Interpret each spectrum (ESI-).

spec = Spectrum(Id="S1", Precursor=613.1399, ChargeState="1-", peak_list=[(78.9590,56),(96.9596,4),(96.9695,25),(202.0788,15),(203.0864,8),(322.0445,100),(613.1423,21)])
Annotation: Likely CMP-N-acetyl-beta-neuraminate, CC(=O)NC1C(O)CC(OP(=O)(O)OCC2OC(n3ccc(N)nc3=O)C(O)C2O)(C(=O)O)OC1C(O)C(O)CO (C20H31N4O16P, [M-H]-). Likely class: Pyrimidine nucleotides. (p = 0.75). RT 475 s. Energy setting: 33.
Ranked candidates for C20H31N4O16P [M-H]-: 75% CMP-N-acetyl-beta-neuraminate, CC(=O)NC1C(O)CC(OP(=O)(O)OCC2OC(n3ccc(N)nc3=O)C(O)C2O)(C(=O)O)OC1C(O)C(O)CO; 25% something else
Assigned peaks: 613.1423 = C20H30N4O16P- (precursor); 322.0445 = C9H13N3O8P- (piece *OP(=O)(O)OCC1OC(n2ccc(N)nc2=O)C(O)C1O); 96.9695 = H2O4P- dihydrogen phosphate; 78.9590 = O3P- metaphosphate

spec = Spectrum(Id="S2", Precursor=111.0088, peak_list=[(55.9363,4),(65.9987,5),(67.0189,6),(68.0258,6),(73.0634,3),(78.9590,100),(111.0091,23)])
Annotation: Ion C5H3O3-, likely [M-H]- of C5H4O3; structure open. The spectrum may be mixed. RT 475 s. Energy setting: 33.

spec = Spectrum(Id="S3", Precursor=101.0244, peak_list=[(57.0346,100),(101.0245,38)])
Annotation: Ion formula C4H5O3-; adduct and structure open. A better scan would help confirm this. (p = 0.98). RT 476 s. Energy setting: 33.
Assigned peaks: 101.0245 = C4H5O3- (precursor); 57.0346 = C3H5O- loss of CO2

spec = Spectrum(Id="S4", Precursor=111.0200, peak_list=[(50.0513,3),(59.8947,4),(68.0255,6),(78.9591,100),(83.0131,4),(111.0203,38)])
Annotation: Ion formula probably C4H3N2O2-. Much of the strong signal is not assigned to this ion. RT 467 s. Energy setting: 33.

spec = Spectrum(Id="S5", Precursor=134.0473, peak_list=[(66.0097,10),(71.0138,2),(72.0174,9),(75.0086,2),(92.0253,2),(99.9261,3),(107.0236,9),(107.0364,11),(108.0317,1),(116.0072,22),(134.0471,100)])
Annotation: Ion formula probably C5H4N5-. The call may need more than this one scan. RT 475 s. Energy setting: 33.

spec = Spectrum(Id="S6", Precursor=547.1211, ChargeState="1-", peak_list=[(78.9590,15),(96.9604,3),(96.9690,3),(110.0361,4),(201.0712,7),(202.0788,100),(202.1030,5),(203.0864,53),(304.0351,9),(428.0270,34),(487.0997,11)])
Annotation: Ion formula probably C16H29N4O13P2-. Another ion of the same compound would help confirm this. (p = 0.88). RT 475 s. Energy setting: 33.
Assigned peaks: 487.0997 = C14H25N4O11P2- loss of C2H4O2; 428.0270 = C11H16N3O11P2-; 304.0351 = C7H16NO8P2-; 78.9590 = O3P-

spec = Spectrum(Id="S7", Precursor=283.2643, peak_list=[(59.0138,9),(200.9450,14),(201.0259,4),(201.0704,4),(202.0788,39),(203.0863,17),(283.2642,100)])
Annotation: Ion C18H35O2-, likely [M-H]- of C18H36O2; structure open. RT 473 s. Energy setting: 33.

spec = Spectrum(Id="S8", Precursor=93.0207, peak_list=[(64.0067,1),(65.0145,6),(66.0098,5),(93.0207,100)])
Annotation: Ion C3HN4-, likely [M-H]- of C3H2N4; structure open. RT 471 s. Energy setting: 33.

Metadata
Instrument: Thermo Orbitrap Exploris 120
Preparation in this study: 25 mg colon homogenized in cold 80% methanol, dried, reconstituted; HILIC (BEH Amide) LC on Orbitrap Exploris 120, negative ESI, m/z 70-1050; pooled QC injected every 10 runs.
Run details: run type: pooled QC; chromatography: HILIC; ACQUITY UPLC BEH Amide (150 x 2.1 mm, 1.7 μm); material: Colon
Study: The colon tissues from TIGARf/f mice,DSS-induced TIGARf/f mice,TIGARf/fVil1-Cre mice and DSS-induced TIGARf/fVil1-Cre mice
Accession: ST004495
